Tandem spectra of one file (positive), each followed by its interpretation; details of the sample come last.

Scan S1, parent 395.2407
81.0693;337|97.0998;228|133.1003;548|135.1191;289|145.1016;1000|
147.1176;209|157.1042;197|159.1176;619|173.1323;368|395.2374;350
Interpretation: Ion formula probably C22H35O6+. A better scan would help confirm this. Estimated probability 0.78. Observed at 7.1 min.
Annotated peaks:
- 173.1323 = C13H17+
- 147.1176 = C11H15+
- 145.1016 = C11H13+
- 133.1003 = C10H13+
- 81.0693 = C6H9+

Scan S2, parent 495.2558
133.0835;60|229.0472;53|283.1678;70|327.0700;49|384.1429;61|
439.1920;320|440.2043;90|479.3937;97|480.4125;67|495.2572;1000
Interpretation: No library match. No confident formula. Neutral losses: C4H8 to 439.1920. Observed at 7.1 min.

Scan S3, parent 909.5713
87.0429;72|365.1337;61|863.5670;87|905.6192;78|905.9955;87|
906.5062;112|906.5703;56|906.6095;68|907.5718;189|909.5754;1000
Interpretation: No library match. No confident formula. Neutral losses: CH2O2 to 863.5670. Observed at 7.1 min.

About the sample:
Source: Homo sapiens
MS platform: maXis
Preparation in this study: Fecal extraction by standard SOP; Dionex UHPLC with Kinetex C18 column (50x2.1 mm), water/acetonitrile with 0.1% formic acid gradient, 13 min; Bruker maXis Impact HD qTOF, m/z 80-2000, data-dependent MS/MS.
Sample metadata: material: feces
Title: Danone fermentation study
Keywords: fecal, fermentation, fermented foods
